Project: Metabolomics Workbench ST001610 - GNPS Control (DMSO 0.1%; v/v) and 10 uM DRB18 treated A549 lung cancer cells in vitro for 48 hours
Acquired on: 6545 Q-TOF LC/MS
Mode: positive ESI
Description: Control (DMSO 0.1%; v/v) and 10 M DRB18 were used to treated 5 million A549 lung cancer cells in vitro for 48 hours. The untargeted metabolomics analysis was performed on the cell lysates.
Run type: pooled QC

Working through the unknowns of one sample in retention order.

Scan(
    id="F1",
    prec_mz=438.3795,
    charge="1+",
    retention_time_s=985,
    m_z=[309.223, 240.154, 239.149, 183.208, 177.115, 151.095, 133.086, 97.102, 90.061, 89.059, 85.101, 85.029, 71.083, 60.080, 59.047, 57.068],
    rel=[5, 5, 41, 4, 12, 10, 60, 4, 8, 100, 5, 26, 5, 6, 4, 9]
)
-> C23H52NO6+; most likely C23H48O6 as [M+NH4]+. No structure assigned. Class: Organooxygen compounds. Estimated probability 0.86.
Candidates for C23H48O6 [M+NH4]+, with the chance of each: 2-[2-[2-[2-(2-tridecoxyethoxy)ethoxy]ethoxy]ethoxy]ethanol, CCCCCCCCCCCCCOCCOCCOCCOCCOCCO (13%); CCCCCCCCCCCC(C)OCCOCCOCCOCCOCCO (in silico) (8%); CCCCCCCC(CCCCC)OCCOCCOCCOCCOCCO (3%); none of these (76%)

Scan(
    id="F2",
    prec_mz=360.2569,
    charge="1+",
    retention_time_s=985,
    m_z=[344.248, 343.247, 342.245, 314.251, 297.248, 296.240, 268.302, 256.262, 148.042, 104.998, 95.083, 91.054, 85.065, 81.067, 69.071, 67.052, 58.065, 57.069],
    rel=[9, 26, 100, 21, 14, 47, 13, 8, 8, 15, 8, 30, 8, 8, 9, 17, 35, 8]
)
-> Assigned ions: 342.245 C19H36NO2S+, 296.240 C18H34NS+, 58.065 C3H8N+. Ion formula probably C19H38NO3S+. Estimated probability 0.78.

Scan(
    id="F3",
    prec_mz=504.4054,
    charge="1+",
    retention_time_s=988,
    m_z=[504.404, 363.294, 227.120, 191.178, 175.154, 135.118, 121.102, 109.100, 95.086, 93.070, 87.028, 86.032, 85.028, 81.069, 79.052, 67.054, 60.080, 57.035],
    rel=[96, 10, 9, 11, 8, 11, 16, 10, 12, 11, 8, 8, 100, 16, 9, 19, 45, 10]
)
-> A weak lead: CAR 24:4, C31H53NO4, [M+H]+. This scan alone may not settle the call. Estimated probability 0.56.

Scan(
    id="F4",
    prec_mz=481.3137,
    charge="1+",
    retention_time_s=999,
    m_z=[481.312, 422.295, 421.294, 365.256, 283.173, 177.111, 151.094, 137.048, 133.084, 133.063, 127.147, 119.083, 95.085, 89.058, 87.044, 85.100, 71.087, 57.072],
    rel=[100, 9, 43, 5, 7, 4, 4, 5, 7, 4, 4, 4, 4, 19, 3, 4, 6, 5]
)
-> Ion formula probably C25H46NaO7+. The call may need more than this one scan.

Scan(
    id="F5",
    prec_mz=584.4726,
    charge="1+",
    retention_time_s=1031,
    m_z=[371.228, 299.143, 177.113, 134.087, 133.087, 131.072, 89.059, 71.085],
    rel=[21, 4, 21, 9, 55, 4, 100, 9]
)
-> Tentatively CCCCCCCCCCCCCCOCCOCCOCCOCCOCCOCCOCCOCCO or a related isomer (C30H62O9, [M+NH4]+). Class: Organooxygen compounds. This scan alone may not settle the call. Estimated probability 0.55.
Candidates for C30H62O9 [M+NH4]+, with the chance of each: CCCCCCCCCCCCCCOCCOCCOCCOCCOCCOCCOCCOCCO (55%); none of these (45%)

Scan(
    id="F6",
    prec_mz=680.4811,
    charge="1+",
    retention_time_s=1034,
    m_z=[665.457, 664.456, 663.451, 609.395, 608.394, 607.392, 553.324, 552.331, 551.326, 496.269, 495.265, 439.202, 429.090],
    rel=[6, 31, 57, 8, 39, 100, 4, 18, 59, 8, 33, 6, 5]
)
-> [M+NH4]+ of C42H63O4P; probably Tris(2,4-di-tert-butylphenyl)phosphate, CC(C)(C)c1ccc(OP(=O)(Oc2ccc(C(C)(C)C)cc2C(C)(C)C)Oc2ccc(C(C)(C)C)cc2C(C)(C)C)c(C(C)(C)C)c1 or a near isomer. Class: Organic phosphoric acids and derivatives. Estimated probability 0.85.
Candidates for C42H63O4P [M+NH4]+, with the chance of each: Tris(2,4-di-tert-butylphenyl)phosphate, CC(C)(C)c1ccc(OP(=O)(Oc2ccc(C(C)(C)C)cc2C(C)(C)C)Oc2ccc(C(C)(C)C)cc2C(C)(C)C)c(C(C)(C)C)c1 (39%); none of these (61%)

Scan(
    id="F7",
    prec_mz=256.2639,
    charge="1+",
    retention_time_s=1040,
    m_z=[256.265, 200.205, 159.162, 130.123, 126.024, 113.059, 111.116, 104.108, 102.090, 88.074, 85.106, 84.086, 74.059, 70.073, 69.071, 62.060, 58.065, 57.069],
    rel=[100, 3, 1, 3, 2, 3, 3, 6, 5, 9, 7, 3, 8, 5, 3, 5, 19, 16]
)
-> Fragments: 111.116 C8H15+, 74.059 C3H8NO+, 69.071 C5H9+, 62.060 C2H8NO+, 58.065 C3H8N+, 57.069 C4H9+. C16H34NO+; most likely C16H33NO as [M+H]+. No structure assigned. Estimated probability 0.84.

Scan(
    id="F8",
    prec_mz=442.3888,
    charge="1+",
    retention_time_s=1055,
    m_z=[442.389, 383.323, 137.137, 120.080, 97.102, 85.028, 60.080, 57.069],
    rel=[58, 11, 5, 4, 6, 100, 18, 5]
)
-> Tentative formulas, best first: C26H52NO4+ (score 0.34, explains 37%). Fragments with one fitting formula: 85.028 C4H5O2+, 57.069 C4H9+. Possible markers: 85.028 (the acylcarnitine marker).

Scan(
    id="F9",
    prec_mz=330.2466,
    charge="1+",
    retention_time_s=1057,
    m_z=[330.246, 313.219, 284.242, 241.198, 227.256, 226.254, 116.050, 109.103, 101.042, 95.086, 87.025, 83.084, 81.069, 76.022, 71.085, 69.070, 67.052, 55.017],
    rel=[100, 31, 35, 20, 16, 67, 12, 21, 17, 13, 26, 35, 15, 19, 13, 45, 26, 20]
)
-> C18H36NO2S+; most likely C18H35NO2S as [M+H]+. No structure assigned.

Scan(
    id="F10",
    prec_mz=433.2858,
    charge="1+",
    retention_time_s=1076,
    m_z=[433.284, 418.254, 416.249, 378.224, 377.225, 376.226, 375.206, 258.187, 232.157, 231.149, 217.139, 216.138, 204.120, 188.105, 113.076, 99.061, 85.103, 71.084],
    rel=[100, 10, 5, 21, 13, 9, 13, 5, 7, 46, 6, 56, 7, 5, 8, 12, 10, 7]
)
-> Likely CCOc1ccc2c(c1)C(C)=CC(C)(C)N2c1cc(OCC)cc2c1NC(C)(C)C=C2C (C28H36N2O2, [M+H]+). Estimated probability 0.70.
Candidates for C28H36N2O2 [M+H]+, with the chance of each: CCOc1ccc2c(c1)C(C)=CC(C)(C)N2c1cc(OCC)cc2c1NC(C)(C)C=C2C (70%); none of these (30%)

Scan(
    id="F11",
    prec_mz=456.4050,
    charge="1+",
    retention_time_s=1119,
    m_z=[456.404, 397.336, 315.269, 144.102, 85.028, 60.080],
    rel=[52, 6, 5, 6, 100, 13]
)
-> Ion formula probably C27H54NO4+. This scan alone may not settle the call. Estimated probability 0.87.

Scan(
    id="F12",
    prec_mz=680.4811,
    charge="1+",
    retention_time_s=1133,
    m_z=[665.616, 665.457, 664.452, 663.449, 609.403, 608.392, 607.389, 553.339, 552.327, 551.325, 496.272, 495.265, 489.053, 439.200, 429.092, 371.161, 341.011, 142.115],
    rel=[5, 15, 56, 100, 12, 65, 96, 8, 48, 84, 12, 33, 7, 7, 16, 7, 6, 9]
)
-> Ion formula probably C42H67NO4P+.

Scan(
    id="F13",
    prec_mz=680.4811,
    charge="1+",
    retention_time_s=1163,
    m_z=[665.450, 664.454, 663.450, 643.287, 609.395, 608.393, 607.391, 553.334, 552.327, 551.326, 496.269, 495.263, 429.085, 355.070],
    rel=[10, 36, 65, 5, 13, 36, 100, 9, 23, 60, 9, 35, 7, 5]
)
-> Ion formula probably C42H67NO4P+. Class: Organic phosphoric acids and derivatives. Estimated probability 0.78.
Candidates for C42H63O4P [M+NH4]+, with the chance of each: Tris(2,4-di-tert-butylphenyl)phosphate, CC(C)(C)c1ccc(OP(=O)(Oc2ccc(C(C)(C)C)cc2C(C)(C)C)Oc2ccc(C(C)(C)C)cc2C(C)(C)C)c(C(C)(C)C)c1 (45%); none of these (55%)

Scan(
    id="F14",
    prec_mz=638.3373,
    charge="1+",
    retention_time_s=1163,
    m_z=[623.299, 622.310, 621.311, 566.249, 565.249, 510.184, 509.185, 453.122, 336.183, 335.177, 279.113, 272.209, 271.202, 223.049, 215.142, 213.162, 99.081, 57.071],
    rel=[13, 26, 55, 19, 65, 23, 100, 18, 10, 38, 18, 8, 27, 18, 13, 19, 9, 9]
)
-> Peaks explained: 565.249 C29H43O7P2+, 509.185 C25H35O7P2+. Ion formula probably C33H54NO7P2+. Estimated probability 0.58.

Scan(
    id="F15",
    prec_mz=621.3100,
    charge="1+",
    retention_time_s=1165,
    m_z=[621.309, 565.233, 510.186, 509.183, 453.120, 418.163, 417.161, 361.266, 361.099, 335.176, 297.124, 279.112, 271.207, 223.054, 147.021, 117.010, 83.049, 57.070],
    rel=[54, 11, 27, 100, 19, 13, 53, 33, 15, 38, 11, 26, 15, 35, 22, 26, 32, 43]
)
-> C33H51O7P2+; most likely C33H50O7P2 as [M+H]+. No structure assigned. This scan alone may not settle the call. Estimated probability 0.83.
Candidates for C33H50O7P2 [M+H]+, with the chance of each: CC(C)(C)c1ccc(OP2OCC3(CO2)COP(=O)(Oc2ccc(C(C)(C)C)cc2C(C)(C)C)OC3)c(C(C)(C)C)c1 (10%); CC(C)(C)c1ccc(OP2(=O)CC3(CO2)COP(=O)(Oc2ccc(C(C)(C)C)cc2C(C)(C)C)OC3)c(C(C)(C)C)c1 (in silico) (3%); none of these (87%)

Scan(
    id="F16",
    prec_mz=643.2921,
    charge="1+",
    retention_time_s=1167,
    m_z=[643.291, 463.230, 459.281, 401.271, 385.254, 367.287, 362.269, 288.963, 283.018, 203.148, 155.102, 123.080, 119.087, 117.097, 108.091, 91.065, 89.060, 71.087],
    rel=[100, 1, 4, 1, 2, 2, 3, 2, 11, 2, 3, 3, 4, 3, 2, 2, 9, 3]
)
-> Ion formula probably C33H50NaO7P2+. Another ion of the same compound would help confirm this.

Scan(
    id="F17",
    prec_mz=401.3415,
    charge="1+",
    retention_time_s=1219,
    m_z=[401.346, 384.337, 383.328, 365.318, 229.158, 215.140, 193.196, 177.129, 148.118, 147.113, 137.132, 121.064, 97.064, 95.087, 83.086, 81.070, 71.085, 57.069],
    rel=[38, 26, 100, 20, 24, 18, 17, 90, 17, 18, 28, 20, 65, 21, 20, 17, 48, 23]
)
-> The ion is C27H45O2+.

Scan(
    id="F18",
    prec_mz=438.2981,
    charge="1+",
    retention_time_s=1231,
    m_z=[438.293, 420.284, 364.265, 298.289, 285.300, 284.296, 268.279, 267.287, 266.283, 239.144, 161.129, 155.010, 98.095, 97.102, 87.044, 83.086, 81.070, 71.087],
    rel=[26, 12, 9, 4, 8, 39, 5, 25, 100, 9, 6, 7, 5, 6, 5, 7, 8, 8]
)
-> Ion formula probably C21H45NO6P+. This scan alone may not settle the call.

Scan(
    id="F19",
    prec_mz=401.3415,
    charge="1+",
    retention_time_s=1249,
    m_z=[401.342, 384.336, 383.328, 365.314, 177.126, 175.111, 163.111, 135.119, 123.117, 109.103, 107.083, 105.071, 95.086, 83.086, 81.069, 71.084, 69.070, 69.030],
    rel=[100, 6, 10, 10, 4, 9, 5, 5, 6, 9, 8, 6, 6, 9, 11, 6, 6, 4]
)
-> Fragments: 83.086 C6H11+, 81.069 C6H9+. The ion is C27H45O2+.

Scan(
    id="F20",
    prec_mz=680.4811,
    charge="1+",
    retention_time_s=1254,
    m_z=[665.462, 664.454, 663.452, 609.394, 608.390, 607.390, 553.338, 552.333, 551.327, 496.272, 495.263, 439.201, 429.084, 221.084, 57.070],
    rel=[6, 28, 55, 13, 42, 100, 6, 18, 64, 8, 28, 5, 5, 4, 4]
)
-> [M+NH4]+ of C42H63O4P; probably Tris(2,4-di-tert-butylphenyl)phosphate, CC(C)(C)c1ccc(OP(=O)(Oc2ccc(C(C)(C)C)cc2C(C)(C)C)Oc2ccc(C(C)(C)C)cc2C(C)(C)C)c(C(C)(C)C)c1 or a near isomer. Class: Organic phosphoric acids and derivatives. Estimated probability 0.85.
Candidates for C42H63O4P [M+NH4]+, with the chance of each: Tris(2,4-di-tert-butylphenyl)phosphate, CC(C)(C)c1ccc(OP(=O)(Oc2ccc(C(C)(C)C)cc2C(C)(C)C)Oc2ccc(C(C)(C)C)cc2C(C)(C)C)c(C(C)(C)C)c1 (39%); none of these (61%)

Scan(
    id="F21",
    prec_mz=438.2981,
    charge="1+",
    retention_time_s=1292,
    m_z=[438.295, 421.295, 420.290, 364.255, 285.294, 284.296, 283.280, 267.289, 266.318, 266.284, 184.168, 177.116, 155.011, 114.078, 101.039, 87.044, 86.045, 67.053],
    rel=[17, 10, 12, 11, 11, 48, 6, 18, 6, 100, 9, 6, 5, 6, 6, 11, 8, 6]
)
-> Fragments with one fitting formula: 101.039 C8H5+, 87.044 C4H7O2+.

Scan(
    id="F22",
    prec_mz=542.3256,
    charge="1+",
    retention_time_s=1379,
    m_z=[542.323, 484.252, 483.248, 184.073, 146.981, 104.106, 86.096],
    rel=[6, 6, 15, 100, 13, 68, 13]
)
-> Likely the lipid LPC 20:5 (C28H48NO7P, [M+H]+). Estimated probability 0.80.

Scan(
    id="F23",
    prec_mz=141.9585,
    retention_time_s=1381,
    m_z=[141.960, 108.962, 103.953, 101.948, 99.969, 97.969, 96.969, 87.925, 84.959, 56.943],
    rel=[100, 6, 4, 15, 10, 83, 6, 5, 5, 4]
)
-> Likely inorganic or metal-containing ion. Estimated probability 0.80.

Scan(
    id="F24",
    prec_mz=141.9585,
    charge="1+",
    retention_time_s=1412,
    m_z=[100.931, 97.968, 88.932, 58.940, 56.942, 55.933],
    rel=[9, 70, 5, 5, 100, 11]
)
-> Likely inorganic or metal-containing ion. Estimated probability 0.80.

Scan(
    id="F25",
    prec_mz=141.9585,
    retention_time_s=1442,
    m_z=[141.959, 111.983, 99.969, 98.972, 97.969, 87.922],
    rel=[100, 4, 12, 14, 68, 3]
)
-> Likely inorganic or metal-containing ion. Estimated probability 0.65.

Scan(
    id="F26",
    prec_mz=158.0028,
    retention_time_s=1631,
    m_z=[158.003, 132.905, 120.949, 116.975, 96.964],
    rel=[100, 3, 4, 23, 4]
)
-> Likely inorganic or metal-containing ion. Estimated probability 0.65.
